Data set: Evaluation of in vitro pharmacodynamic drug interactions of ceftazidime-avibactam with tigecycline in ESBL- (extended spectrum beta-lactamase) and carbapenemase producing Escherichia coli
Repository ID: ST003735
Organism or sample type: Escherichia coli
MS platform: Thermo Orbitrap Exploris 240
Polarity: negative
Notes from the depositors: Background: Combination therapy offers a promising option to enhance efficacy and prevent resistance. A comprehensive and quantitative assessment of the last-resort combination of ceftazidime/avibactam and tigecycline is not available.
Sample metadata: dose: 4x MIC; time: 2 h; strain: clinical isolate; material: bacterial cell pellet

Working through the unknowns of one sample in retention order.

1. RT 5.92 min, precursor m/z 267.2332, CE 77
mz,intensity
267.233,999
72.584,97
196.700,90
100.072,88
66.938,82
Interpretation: Tentative composition C17H31O2-. A better scan would help confirm this.

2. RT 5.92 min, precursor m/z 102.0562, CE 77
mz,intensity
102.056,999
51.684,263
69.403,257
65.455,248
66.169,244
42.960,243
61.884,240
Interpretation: Composition C4H8NO2-; not identified further. A better scan would help confirm this. Much of the strong signal is not assigned to this ion.

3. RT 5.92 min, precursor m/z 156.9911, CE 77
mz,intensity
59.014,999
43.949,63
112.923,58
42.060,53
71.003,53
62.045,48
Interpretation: Mass differences fit H3PO4 to 59.014. Formula: undetermined. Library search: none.

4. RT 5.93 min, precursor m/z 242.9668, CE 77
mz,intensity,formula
59.014,999,C2H3O2- (C7H5BrO lost)
73.623,194,
164.269,182,
52.592,156,
155.316,153,
Interpretation: Tentative composition C9H8BrO3-. A better scan would help confirm this. (p = 0.70)

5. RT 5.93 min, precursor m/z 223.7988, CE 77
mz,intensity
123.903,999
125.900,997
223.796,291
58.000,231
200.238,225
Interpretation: Reads as inorganic or metal-containing ion. (p = 0.65)

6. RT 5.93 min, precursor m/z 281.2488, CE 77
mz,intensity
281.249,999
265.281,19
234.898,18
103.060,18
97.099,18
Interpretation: Composition C18H33O2-; not identified further.

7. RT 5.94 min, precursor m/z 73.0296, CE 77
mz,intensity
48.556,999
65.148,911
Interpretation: Composition C3H5O2-; not identified further. A better scan would help confirm this. Much of the strong signal is not assigned to this ion.

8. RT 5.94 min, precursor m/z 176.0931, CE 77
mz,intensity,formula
59.014,999,C2H3O2- (C5H11NO2 lost)
68.785,163,
83.641,131,
84.444,130,
44.456,126,
Interpretation: Composition C7H14NO4-; not identified further. A better scan would help confirm this. (p = 0.97)
